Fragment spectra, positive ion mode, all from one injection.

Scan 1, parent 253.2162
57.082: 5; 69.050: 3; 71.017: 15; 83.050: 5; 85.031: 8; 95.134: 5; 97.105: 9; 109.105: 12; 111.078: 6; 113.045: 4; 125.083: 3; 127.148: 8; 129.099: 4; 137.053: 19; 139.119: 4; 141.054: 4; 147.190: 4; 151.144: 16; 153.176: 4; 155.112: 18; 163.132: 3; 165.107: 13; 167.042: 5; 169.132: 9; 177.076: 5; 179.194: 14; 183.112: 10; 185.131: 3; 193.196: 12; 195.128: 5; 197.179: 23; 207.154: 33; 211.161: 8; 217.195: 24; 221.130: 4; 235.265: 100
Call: Ion formula probably C16H29O2+. Much of the strong signal is not assigned to this ion. It comes off at 985 s.

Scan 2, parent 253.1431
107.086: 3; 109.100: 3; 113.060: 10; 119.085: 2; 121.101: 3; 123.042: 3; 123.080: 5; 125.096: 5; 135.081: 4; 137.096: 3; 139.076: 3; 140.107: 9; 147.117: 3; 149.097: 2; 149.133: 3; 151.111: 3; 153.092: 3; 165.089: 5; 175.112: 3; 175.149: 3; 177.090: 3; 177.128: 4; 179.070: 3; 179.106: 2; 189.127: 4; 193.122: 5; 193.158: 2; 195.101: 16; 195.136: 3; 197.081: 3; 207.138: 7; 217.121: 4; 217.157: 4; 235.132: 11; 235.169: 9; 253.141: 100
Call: Precursor loses H2O to 235.132, CH2O2 to 207.138, C2H4O2 to 193.122, CH2O2 + H2O to 189.127. Fragments with one fitting formula: 153.092 C9H13O2+, 149.133 C11H17+, 149.097 C10H13O+, 147.117 C11H15+, 139.076 C8H11O2+, 137.096 C9H13O+, 135.081 C9H11O+, 125.096 C8H13O+, 123.080 C8H11O+, 121.101 C9H13+, 119.085 C9H11+, 113.060 C6H9O2+, 107.086 C8H11+. It comes off at 313 s.

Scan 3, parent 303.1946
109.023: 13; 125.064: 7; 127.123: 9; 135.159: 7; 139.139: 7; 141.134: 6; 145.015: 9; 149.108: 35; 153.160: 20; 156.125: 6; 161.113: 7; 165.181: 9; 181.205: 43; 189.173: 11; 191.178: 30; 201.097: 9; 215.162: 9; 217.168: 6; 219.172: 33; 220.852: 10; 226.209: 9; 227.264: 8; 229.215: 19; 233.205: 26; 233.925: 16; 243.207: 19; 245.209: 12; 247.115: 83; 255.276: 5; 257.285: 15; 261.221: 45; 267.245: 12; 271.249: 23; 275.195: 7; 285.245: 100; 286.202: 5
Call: Fragments with one fitting formula: 127.123 C7H15N2+. It comes off at 840 s.

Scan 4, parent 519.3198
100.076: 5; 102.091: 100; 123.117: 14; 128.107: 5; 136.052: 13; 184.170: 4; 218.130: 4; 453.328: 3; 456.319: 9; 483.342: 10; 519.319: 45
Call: Fragments with one fitting formula: 128.107 C7H14NO+, 123.117 C9H15+, 102.091 C5H12NO+. Candidate ion formulas, none certain: C25H48N2O7P+ (score 0.28, explains 81%). It comes off at 759 s.

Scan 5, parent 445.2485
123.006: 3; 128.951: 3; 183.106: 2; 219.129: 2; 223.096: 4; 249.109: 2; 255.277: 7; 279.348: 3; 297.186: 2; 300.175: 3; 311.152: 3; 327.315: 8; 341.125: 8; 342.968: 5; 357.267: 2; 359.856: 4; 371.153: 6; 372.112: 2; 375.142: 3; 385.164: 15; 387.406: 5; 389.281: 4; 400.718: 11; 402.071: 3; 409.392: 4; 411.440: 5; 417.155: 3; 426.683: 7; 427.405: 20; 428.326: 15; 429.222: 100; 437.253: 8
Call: Ion formula probably C28H33N2O3+. Much of the strong signal is not assigned to this ion. It comes off at 526 s.

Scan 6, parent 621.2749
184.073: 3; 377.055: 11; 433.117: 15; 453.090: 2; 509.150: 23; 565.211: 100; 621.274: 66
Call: Precursor loses C4H8 to 565.211. Candidate ion formulas, none certain: C28H45O15+ (score 0.58, explains 61%). The first would be C28H44O15 as [M+H]+. If C28H45O15+: peaks explained: 565.211 C24H37O15+, 509.150 C20H29O15+, 433.117 C14H25O15+, 377.055 C10H17O15+. It comes off at 1073 s.

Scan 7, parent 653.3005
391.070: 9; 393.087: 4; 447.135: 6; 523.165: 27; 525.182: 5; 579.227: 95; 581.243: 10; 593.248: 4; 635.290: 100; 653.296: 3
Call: Precursor loses H2O to 635.290. Candidate ion formulas, none certain: C36H43F2N2O7+ (score 0.88, explains 87%); C34H45N4O7S+ (score 0.12, explains 84%). The first would be C36H42F2N2O7 as [M+H]+. If C36H43F2N2O7+: main product ions: 635.290 C36H41F2N2O6+, 581.243 C32H35F2N2O6+, 579.227 C32H33F2N2O6+, 525.182 C28H27F2N2O6+, 523.165 C28H25F2N2O6+, 393.087 C21H14FN2O5+. It comes off at 1034 s.

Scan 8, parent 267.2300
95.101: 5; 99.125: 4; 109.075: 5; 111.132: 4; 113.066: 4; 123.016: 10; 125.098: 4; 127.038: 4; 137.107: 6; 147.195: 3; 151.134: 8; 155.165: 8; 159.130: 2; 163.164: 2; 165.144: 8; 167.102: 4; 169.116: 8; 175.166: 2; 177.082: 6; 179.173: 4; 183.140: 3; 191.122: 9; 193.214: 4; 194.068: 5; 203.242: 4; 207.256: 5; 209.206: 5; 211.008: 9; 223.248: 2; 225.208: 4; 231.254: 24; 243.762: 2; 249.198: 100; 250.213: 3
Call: Precursor loses HCl to 231.254. It comes off at 1047 s.

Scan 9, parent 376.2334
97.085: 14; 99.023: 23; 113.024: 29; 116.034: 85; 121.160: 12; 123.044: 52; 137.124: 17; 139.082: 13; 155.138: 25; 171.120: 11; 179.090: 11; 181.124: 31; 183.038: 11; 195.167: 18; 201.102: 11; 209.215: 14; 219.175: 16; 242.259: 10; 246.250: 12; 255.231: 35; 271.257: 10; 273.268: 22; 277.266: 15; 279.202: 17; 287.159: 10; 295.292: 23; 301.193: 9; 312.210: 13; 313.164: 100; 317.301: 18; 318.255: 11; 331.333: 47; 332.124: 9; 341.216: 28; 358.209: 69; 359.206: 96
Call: Precursor loses NH3 to 359.206. Fragments with one fitting formula: 123.044 C7H7O2+, 116.034 C4H6NO3+. Candidate ion formulas, none certain: C18H34NO7+ (score 0.49, explains 40%). It comes off at 315 s.

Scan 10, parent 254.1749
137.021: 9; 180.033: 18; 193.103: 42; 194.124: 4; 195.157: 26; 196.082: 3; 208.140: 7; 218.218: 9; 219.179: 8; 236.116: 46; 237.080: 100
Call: The ion is C14H24NO3+. This scan alone may not settle the call. Much of the strong signal is not assigned to this ion. It comes off at 378 s.

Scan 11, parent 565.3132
95.085: 8 C7H11+; 97.101: 5 C7H13+; 98.984: 13 H4O4P+; 104.958: 3; 109.028: 4; 116.043: 3; 123.117: 6 C9H15+; 128.953: 5; 133.083: 4; 155.010: 91 C3H8O5P+; 168.832: 3; 193.100: 5 C15H13+; 225.015: 13 C6H10O7P+; 320.307: 3; 341.305: 100 C21H41O3+; 457.354: 3; 492.293: 3; 529.610: 4
Call: Ion formula probably C27H50O10P+. Class: Glycerophospholipids. It comes off at 1147 s.

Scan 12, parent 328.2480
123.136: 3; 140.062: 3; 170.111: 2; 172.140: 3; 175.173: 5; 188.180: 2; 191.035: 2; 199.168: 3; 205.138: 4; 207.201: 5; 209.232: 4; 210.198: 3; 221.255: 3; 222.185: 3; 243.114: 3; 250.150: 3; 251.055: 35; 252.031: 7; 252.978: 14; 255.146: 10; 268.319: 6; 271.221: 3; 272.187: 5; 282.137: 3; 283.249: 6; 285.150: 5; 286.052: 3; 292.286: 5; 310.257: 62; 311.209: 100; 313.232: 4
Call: Ion formula probably C18H34NO4+. Much of the strong signal is not assigned to this ion. It comes off at 857 s.

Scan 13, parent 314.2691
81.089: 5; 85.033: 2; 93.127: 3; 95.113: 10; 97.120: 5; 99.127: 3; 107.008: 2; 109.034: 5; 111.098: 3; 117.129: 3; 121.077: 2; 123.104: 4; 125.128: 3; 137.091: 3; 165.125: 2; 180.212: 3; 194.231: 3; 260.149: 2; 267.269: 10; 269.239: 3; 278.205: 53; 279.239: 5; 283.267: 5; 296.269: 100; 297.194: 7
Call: Ion formula probably C18H36NO3+. Much of the strong signal is not assigned to this ion. It comes off at 1334 s.

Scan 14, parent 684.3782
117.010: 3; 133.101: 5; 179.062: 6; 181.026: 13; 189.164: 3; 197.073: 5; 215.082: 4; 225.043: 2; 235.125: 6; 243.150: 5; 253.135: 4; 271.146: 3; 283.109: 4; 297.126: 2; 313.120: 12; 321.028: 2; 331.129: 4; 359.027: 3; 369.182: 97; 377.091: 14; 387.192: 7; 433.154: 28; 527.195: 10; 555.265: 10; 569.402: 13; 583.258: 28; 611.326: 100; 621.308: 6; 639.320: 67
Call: Precursor loses C2H7N to 639.320. Fragments with one fitting formula: 133.101 C10H13+. Candidate ion formulas, none certain: C35H60NO8P2+ (score 0.19, explains 100%). It comes off at 1208 s.

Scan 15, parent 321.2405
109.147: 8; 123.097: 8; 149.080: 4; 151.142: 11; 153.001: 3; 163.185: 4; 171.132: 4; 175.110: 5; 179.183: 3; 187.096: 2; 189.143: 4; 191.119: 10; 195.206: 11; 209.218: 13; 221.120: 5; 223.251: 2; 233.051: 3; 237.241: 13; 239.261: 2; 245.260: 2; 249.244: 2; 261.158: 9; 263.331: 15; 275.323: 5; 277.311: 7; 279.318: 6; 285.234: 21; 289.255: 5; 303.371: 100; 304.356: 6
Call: Ion formula probably C18H34NaO3+. This ion alone may not settle the call. Much of the strong signal is not assigned to this ion. It comes off at 1055 s.

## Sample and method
Organism or sample type: Homo sapiens
MS platform: LTQ Orbitrap Velos
Preparation in this study: MPLEx chloroform/methanol extraction of cells; lipid (organic) phase dried and analysed by LC-MS/MS on an LTQ Orbitrap Velos, HSS T3 column, positive mode.
Run details: treatment: mock infection (no virus); method: lipidomics LC-MS/MS, positive mode, HSS T3, LTQ Orbitrap Velos; material: primary lung fibroblasts; time: 48 h
Study: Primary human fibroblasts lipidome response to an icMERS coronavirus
